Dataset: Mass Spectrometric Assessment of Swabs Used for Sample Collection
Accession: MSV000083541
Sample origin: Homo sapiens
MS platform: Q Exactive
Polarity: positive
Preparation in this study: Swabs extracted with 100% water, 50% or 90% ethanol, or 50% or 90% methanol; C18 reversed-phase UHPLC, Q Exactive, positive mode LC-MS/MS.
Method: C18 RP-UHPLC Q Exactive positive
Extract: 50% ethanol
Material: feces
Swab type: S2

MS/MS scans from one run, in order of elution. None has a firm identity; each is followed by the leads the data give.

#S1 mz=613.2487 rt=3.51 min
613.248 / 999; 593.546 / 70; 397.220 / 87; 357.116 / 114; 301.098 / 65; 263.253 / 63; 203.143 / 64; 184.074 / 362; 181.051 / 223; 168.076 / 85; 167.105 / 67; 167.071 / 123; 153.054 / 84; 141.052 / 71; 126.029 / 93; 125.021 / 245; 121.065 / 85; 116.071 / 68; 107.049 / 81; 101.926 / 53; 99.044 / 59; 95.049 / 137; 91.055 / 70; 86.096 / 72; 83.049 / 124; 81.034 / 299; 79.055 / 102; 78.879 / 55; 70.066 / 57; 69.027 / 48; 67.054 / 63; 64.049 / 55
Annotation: Low-mass fragments fit 167.071 C9H11O3+, 121.065 C8H9O+, 116.071 C5H10NO2+, 99.044 C5H7O2+, 95.049 C6H7O+, 91.055 C7H7+, 86.096 C5H12N+, 83.049 C5H7O+, 81.034 C5H5O+, 79.055 C6H7+, 70.066 C4H8N+, 67.054 C5H7+. Often a marker: 91.055 (benzyl or tropylium), 70.066 (proline immonium); isomers are possible. No formula scored well. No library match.

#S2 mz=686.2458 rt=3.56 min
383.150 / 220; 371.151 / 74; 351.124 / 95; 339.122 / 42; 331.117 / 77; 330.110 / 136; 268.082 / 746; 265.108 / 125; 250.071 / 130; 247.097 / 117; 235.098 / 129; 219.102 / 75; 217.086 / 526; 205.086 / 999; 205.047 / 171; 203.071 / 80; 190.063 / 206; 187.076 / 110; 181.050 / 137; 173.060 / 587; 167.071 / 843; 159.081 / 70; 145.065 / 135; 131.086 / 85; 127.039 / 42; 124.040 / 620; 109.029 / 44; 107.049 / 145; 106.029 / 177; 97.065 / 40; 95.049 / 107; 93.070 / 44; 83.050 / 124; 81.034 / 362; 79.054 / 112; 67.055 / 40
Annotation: Low-mass fragments fit 131.086 C10H11+, 124.040 C6H6NO2+, 107.049 C7H7O+, 95.049 C6H7O+, 83.050 C5H7O+, 81.034 C5H5O+, 79.054 C6H7+. Candidate ion formulas, none certain: C34H40NO14+ (96% of fragment height). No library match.

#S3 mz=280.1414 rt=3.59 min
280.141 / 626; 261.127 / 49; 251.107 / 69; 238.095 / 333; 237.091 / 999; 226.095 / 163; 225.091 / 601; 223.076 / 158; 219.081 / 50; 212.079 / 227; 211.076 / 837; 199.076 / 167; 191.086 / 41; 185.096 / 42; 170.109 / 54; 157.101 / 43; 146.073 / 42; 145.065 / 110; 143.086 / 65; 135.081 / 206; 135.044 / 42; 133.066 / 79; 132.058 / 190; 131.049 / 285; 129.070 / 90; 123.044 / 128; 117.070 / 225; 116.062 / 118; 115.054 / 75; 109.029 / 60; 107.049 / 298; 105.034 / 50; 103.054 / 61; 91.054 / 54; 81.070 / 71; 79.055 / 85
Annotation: Low-mass fragments fit 143.086 C11H11+, 135.081 C9H11O+, 129.070 C10H9+, 117.070 C9H9+, 115.054 C9H7+, 107.049 C7H7O+, 103.054 C8H7+, 91.054 C7H7+, 81.070 C6H9+, 79.055 C6H7+. No formula scored well. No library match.

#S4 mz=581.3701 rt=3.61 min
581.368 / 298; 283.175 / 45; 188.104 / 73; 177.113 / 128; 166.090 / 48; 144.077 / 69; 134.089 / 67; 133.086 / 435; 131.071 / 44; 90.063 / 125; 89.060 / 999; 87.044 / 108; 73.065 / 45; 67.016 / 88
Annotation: Best ion formula, uncertain: C32H53O9+. This scan alone may not settle the call.
Fragment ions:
  m/z 73.065 C4H9O+
  m/z 87.044 C4H7O2+
  m/z 131.071 C6H11O3+
  m/z 283.175 C12H27O7+
  m/z 581.368 precursor

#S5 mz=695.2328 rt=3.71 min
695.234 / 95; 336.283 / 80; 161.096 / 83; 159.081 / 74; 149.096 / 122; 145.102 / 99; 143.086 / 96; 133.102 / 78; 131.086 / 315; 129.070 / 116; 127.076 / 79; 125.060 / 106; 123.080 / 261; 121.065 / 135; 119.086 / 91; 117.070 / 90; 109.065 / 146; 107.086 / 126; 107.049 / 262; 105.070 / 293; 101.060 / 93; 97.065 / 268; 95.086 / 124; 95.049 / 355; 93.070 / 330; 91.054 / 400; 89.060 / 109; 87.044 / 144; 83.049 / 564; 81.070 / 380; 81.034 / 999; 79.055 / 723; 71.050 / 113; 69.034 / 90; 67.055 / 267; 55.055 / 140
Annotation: Candidate ion formulas, none certain: C36H39O14+ (100% of fragment height). Top candidate: [M+H]+ of C36H38O14. Under C36H39O14+: fragments: 161.096 C11H13O+, 159.081 C11H11O+, 149.096 C10H13O+, 145.102 C11H13+, 143.086 C11H11+, 133.102 C10H13+, 131.086 C10H11+, 129.070 C10H9+, 127.076 C7H11O2+, 125.060 C7H9O2+, 123.080 C8H11O+, 121.065 C8H9O+, 119.086 C9H11+, 117.070 C9H9+, 109.065 C7H9O+, 107.086 C8H11+, 107.049 C7H7O+, 105.070 C8H9+, 101.060 C5H9O2+, 97.065 C6H9O+, 95.086 C7H11+, 95.049 C6H7O+, 93.070 C7H9+, 91.054 C7H7+, 89.060 C4H9O2+, 87.044 C4H7O2+, 83.049 C5H7O+, 81.070 C6H9+, 81.034 C5H5O+, 79.055 C6H7+, 71.050 C4H7O+, 69.034 C4H5O+, 67.055 C5H7+, 55.055 C4H7+. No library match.

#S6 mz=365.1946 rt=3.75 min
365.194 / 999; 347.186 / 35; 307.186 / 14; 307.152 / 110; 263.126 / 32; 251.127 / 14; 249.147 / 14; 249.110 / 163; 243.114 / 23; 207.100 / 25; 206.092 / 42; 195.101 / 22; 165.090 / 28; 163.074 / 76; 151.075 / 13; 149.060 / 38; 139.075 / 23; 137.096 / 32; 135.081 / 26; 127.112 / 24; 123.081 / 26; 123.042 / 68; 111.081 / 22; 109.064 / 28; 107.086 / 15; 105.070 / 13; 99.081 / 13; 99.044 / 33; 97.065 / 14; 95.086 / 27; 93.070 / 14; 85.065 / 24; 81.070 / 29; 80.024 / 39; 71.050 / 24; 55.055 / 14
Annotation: Best ion formula, uncertain: C18H30NaO6+. The call may need more than this one scan.
Fragment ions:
  m/z 55.055 C4H7+
  m/z 71.050 C4H7O+
  m/z 81.070 C6H9+
  m/z 85.065 C5H9O+
  m/z 93.070 C7H9+
  m/z 95.086 C7H11+
  m/z 97.065 C6H9O+
  m/z 99.044 C5H7O2+
  m/z 99.081 C6H11O+
  m/z 105.070 C8H9+
  m/z 107.086 C8H11+
  m/z 109.064 C7H9O+
  m/z 111.081 C7H11O+
  m/z 123.042 C5H8NaO2+
  m/z 123.081 C8H11O+
  m/z 127.112 C8H15O+
  m/z 135.081 C9H11O+
  m/z 137.096 C9H13O+
  m/z 139.075 C8H11O2+
  m/z 149.060 C9H9O2+
  m/z 151.075 C9H11O2+
  m/z 163.074 C8H12NaO2+
  m/z 195.101 C11H15O3+
  m/z 207.100 C10H16NaO3+
  m/z 249.110 C12H18NaO4+
  m/z 249.147 C13H22NaO3+
  m/z 251.127 C12H20NaO4+
  m/z 263.126 C13H20NaO4+
  m/z 307.152 C15H24NaO5+ (C3H6O lost)
  m/z 365.194 precursor

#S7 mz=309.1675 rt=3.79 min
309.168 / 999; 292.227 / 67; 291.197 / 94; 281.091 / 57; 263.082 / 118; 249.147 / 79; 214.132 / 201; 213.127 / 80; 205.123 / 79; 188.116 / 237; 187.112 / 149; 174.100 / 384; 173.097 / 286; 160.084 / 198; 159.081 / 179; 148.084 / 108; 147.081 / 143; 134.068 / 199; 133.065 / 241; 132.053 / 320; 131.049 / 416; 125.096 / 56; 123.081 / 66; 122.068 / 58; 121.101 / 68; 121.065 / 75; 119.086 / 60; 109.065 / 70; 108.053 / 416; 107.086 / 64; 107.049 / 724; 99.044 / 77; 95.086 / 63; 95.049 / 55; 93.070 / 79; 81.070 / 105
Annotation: Best ion formula, uncertain: C15H26NaO5+. The call may need more than this one scan.
Fragment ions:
  m/z 81.070 C6H9+
  m/z 93.070 C7H9+
  m/z 95.049 C6H7O+
  m/z 95.086 C7H11+
  m/z 99.044 C5H7O2+
  m/z 107.049 C7H7O+
  m/z 107.086 C8H11+
  m/z 109.065 C7H9O+
  m/z 119.086 C9H11+
  m/z 121.065 C8H9O+
  m/z 121.101 C9H13+
  m/z 123.081 C8H11O+
  m/z 125.096 C8H13O+
  m/z 131.049 C9H7O+
  m/z 133.065 C9H9O+
  m/z 147.081 C10H11O+
  m/z 159.081 C11H11O+
  m/z 173.097 C12H13O+
  m/z 187.112 C13H15O+
  m/z 205.123 C13H17O2+
  m/z 213.127 C15H17O+ (H9NaO4 lost)
  m/z 249.147 C13H22NaO3+ (C2H4O2 lost)
  m/z 309.168 precursor

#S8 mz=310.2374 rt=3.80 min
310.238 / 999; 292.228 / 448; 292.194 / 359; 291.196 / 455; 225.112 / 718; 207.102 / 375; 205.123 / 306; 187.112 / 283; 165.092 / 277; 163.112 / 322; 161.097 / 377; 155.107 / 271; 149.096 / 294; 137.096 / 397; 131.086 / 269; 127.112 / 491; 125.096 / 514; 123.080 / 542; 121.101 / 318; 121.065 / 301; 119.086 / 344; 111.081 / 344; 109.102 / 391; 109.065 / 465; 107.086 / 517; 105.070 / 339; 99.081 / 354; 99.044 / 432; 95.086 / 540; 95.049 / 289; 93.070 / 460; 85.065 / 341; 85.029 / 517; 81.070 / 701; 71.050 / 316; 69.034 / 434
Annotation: Best ion formula, uncertain: C18H32NO3+.
Fragment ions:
  m/z 69.034 C4H5O+
  m/z 71.050 C4H7O+
  m/z 81.070 C6H9+
  m/z 85.029 C4H5O2+
  m/z 85.065 C5H9O+
  m/z 93.070 C7H9+
  m/z 95.049 C6H7O+
  m/z 95.086 C7H11+
  m/z 99.044 C5H7O2+
  m/z 99.081 C6H11O+
  m/z 105.070 C8H9+
  m/z 107.086 C8H11+
  m/z 109.065 C7H9O+
  m/z 109.102 C8H13+
  m/z 111.081 C7H11O+
  m/z 119.086 C9H11+
  m/z 121.065 C8H9O+
  m/z 121.101 C9H13+
  m/z 123.080 C8H11O+
  m/z 125.096 C8H13O+
  m/z 127.112 C8H15O+
  m/z 131.086 C10H11+
  m/z 137.096 C9H13O+
  m/z 149.096 C10H13O+
  m/z 155.107 C9H15O2+
  m/z 161.097 C11H13O+
  m/z 163.112 C11H15O+
  m/z 165.092 C10H13O2+
  m/z 292.228 C18H30NO2+ (H2O lost)
  m/z 310.238 precursor

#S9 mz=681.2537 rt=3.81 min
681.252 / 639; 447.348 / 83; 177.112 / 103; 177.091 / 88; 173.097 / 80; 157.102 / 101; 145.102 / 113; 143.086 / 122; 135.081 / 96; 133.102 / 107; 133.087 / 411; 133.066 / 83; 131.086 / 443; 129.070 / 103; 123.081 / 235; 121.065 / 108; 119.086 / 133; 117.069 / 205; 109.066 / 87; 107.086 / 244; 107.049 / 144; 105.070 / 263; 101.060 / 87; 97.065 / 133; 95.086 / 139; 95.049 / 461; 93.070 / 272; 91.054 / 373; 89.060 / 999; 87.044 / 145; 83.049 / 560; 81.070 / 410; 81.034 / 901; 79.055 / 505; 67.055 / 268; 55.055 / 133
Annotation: Candidate ion formulas, none certain: C36H41O13+ (96% of fragment height). Top candidate: [M+H]+ of C36H40O13. Under C36H41O13+: main product ions: 177.112 C8H17O4+, 177.091 C11H13O2+, 173.097 C12H13O+, 157.102 C12H13+, 145.102 C11H13+, 143.086 C11H11+, 135.081 C9H11O+, 133.102 C10H13+, 133.087 C6H13O3+, 133.066 C9H9O+, 131.086 C10H11+, 129.070 C10H9+, 123.081 C8H11O+, 121.065 C8H9O+, 119.086 C9H11+, 117.069 C9H9+, 109.066 C7H9O+, 107.086 C8H11+, 107.049 C7H7O+, 105.070 C8H9+, 101.060 C5H9O2+, 97.065 C6H9O+, 95.086 C7H11+, 95.049 C6H7O+, 93.070 C7H9+, 91.054 C7H7+, 89.060 C4H9O2+, 87.044 C4H7O2+, 83.049 C5H7O+, 81.070 C6H9+, 81.034 C5H5O+, 79.055 C6H7+, 67.055 C5H7+, 55.055 C4H7+. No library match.

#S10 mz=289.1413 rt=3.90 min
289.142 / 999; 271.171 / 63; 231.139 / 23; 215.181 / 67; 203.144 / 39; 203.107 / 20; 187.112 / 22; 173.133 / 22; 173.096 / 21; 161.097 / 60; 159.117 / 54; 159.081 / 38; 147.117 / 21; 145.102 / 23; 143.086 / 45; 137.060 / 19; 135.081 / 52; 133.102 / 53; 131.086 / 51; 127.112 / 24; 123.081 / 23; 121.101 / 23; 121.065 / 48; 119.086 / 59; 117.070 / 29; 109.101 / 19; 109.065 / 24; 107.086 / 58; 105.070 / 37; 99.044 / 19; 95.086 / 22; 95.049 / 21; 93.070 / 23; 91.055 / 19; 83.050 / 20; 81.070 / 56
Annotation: Likely formula C15H22O4 ([M+Na]+, ion C15H22NaO4+).
Fragment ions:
  m/z 81.070 C6H9+
  m/z 83.050 C5H7O+
  m/z 91.055 C7H7+
  m/z 93.070 C7H9+
  m/z 95.049 C6H7O+
  m/z 95.086 C7H11+
  m/z 99.044 C5H7O2+
  m/z 105.070 C8H9+
  m/z 107.086 C8H11+
  m/z 109.065 C7H9O+
  m/z 109.101 C8H13+
  m/z 117.070 C9H9+
  m/z 119.086 C9H11+
  m/z 121.065 C8H9O+
  m/z 121.101 C9H13+
  m/z 123.081 C8H11O+
  m/z 127.112 C8H15O+
  m/z 131.086 C10H11+
  m/z 133.102 C10H13+
  m/z 135.081 C9H11O+
  m/z 137.060 C8H9O2+
  m/z 143.086 C11H11+
  m/z 145.102 C11H13+
  m/z 147.117 C11H15+
  m/z 159.081 C11H11O+
  m/z 159.117 C12H15+
  m/z 161.097 C11H13O+
  m/z 173.096 C12H13O+
  m/z 173.133 C13H17+
  m/z 187.112 C13H15O+
  m/z 203.107 C13H15O2+ (C2H7NaO2 lost)
  m/z 203.144 C14H19O+ (CH3NaO3 lost)
  m/z 231.139 C15H19O2+ (H3NaO2 lost)
  m/z 289.142 precursor

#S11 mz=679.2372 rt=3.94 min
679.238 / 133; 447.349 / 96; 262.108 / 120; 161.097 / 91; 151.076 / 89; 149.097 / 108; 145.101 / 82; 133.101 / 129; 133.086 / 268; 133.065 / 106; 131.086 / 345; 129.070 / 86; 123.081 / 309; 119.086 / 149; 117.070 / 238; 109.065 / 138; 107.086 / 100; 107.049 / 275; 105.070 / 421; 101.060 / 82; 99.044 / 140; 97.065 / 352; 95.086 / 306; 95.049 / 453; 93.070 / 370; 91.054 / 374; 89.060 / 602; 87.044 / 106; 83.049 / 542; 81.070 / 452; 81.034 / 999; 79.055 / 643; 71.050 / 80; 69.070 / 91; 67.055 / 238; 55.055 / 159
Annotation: Low-mass fragments fit 151.076 C9H11O2+, 149.097 C10H13O+, 145.101 C11H13+, 133.101 C10H13+, 133.086 C6H13O3+, 131.086 C10H11+, 129.070 C10H9+, 123.081 C8H11O+, 119.086 C9H11+, 117.070 C9H9+, 109.065 C7H9O+, 107.086 C8H11+, 107.049 C7H7O+, 105.070 C8H9+, 101.060 C5H9O2+, 99.044 C5H7O2+, 97.065 C6H9O+, 95.086 C7H11+, 95.049 C6H7O+, 93.070 C7H9+, 91.054 C7H7+, 89.060 C4H9O2+, 87.044 C4H7O2+, 83.049 C5H7O+, 81.070 C6H9+, 81.034 C5H5O+, 79.055 C6H7+, 71.050 C4H7O+, 69.070 C5H9+, 67.055 C5H7+, 55.055 C4H7+. Often a marker: 133.086 (polyethylene glycol unit), 91.054 (benzyl or tropylium), 89.060 (polyethylene glycol unit); isomers are possible. Candidate ion formulas, none certain: C36H39O13+ (100% of fragment height). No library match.

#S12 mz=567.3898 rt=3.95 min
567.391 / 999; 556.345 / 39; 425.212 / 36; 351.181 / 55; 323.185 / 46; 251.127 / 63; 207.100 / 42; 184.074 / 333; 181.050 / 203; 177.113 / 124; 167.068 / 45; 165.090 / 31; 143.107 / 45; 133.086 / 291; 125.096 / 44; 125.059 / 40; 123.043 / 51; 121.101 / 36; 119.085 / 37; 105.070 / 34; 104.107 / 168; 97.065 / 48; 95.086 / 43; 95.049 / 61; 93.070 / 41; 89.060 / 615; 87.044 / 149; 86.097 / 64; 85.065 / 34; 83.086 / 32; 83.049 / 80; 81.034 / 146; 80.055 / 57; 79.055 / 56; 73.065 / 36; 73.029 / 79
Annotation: Low-mass fragments fit 143.107 C8H15O2+, 133.086 C6H13O3+, 125.096 C8H13O+, 121.101 C9H13+, 119.085 C9H11+, 105.070 C8H9+, 104.107 C5H14NO+, 97.065 C6H9O+, 95.086 C7H11+, 95.049 C6H7O+, 93.070 C7H9+, 89.060 C4H9O2+, 87.044 C4H7O2+, 86.097 C5H12N+, 85.065 C5H9O+, 83.086 C6H11+, 83.049 C5H7O+, 81.034 C5H5O+, 79.055 C6H7+, 73.065 C4H9O+, 73.029 C3H5O2+. Often a marker: 133.086 (polyethylene glycol unit), 104.107 (choline), 89.060 (polyethylene glycol unit); isomers are possible. No formula scored well. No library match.

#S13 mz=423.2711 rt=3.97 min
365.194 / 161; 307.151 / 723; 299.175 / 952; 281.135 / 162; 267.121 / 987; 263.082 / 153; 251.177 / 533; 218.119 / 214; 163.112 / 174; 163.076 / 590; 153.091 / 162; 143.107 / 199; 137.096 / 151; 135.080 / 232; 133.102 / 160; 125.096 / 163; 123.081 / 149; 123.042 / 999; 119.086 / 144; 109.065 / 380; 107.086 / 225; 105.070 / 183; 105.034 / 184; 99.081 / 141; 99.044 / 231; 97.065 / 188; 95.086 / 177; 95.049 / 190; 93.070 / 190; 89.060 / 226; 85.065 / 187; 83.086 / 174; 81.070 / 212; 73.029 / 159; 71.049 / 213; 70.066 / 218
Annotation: Low-mass fragments fit 163.112 C11H15O+, 143.107 C8H15O2+, 137.096 C9H13O+, 135.080 C9H11O+, 133.102 C10H13+, 125.096 C8H13O+, 123.081 C8H11O+, 119.086 C9H11+, 109.065 C7H9O+, 107.086 C8H11+, 105.070 C8H9+, 99.081 C6H11O+, 99.044 C5H7O2+, 97.065 C6H9O+, 95.086 C7H11+, 95.049 C6H7O+, 93.070 C7H9+, 89.060 C4H9O2+, 85.065 C5H9O+, 83.086 C6H11+, 81.070 C6H9+, 73.029 C3H5O2+, 71.049 C4H7O+, 70.066 C4H8N+. Often a marker: 89.060 (polyethylene glycol unit), 70.066 (proline immonium); isomers are possible. No formula scored well. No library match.

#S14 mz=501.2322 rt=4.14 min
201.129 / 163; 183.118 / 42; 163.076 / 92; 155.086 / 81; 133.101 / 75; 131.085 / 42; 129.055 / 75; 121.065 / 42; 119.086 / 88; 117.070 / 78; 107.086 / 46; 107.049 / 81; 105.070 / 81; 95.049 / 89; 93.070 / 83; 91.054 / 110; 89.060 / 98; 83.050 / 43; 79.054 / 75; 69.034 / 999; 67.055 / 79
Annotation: Candidate ion formulas, none certain: C24H37O11+ (94% of fragment height). Under C24H37O11+: assigned ions: 201.129 C14H17O+, 183.118 C14H15+, 163.076 C10H11O2+, 155.086 C12H11+, 133.101 C10H13+, 131.085 C10H11+, 129.055 C6H9O3+, 121.065 C8H9O+, 119.086 C9H11+, 117.070 C9H9+, 107.086 C8H11+, 107.049 C7H7O+, 105.070 C8H9+, 95.049 C6H7O+, 93.070 C7H9+, 91.054 C7H7+, 89.060 C4H9O2+, 83.050 C5H7O+, 79.054 C6H7+, 69.034 C4H5O+, 67.055 C5H7+. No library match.

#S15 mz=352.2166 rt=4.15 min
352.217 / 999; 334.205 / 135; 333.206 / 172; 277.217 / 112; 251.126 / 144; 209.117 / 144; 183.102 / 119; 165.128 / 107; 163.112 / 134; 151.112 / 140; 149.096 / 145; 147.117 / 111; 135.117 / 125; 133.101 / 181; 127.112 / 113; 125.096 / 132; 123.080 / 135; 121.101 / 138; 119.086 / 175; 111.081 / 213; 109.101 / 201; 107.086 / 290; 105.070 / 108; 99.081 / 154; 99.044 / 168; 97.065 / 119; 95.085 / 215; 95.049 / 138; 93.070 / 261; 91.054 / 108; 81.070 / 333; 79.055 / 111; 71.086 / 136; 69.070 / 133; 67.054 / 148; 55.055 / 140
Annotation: Low-mass fragments fit 165.128 C11H17O+, 163.112 C11H15O+, 151.112 C10H15O+, 149.096 C10H13O+, 147.117 C11H15+, 135.117 C10H15+, 133.101 C10H13+, 127.112 C8H15O+, 125.096 C8H13O+, 123.080 C8H11O+, 121.101 C9H13+, 119.086 C9H11+, 111.081 C7H11O+, 109.101 C8H13+, 107.086 C8H11+, 105.070 C8H9+, 99.081 C6H11O+, 99.044 C5H7O2+, 97.065 C6H9O+, 95.085 C7H11+, 95.049 C6H7O+, 93.070 C7H9+, 91.054 C7H7+, 81.070 C6H9+, 79.055 C6H7+, 71.086 C5H11+, 69.070 C5H9+, 67.054 C5H7+, 55.055 C4H7+. Often a marker: 91.054 (benzyl or tropylium); isomers are possible. No formula scored well. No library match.

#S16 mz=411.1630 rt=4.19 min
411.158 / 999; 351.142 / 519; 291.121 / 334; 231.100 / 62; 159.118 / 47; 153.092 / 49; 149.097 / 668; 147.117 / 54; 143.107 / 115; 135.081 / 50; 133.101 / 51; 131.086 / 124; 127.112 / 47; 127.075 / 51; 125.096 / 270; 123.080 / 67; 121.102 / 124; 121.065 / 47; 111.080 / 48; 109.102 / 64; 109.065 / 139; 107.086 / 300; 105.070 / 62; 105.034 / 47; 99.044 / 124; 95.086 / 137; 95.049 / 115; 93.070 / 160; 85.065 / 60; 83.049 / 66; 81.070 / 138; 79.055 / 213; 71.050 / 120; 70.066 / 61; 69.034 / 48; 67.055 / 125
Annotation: Precursor loses C2H4O2 to 351.142. Low-mass fragments fit 153.092 C9H13O2+, 149.097 C10H13O+, 147.117 C11H15+, 143.107 C8H15O2+, 135.081 C9H11O+, 133.101 C10H13+, 131.086 C10H11+, 127.075 C7H11O2+, 125.096 C8H13O+, 123.080 C8H11O+, 121.102 C9H13+, 121.065 C8H9O+, 111.080 C7H11O+, 109.102 C8H13+, 109.065 C7H9O+, 107.086 C8H11+, 105.070 C8H9+, 99.044 C5H7O2+, 95.086 C7H11+, 95.049 C6H7O+, 93.070 C7H9+, 85.065 C5H9O+, 83.049 C5H7O+, 81.070 C6H9+, 79.055 C6H7+, 71.050 C4H7O+, 70.066 C4H8N+, 69.034 C4H5O+, 67.055 C5H7+. Candidate ion formulas, none certain: C18H28NaO9+ (100% of fragment height); C24H27O4S+ (100% of fragment height). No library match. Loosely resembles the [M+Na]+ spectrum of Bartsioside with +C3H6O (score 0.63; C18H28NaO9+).
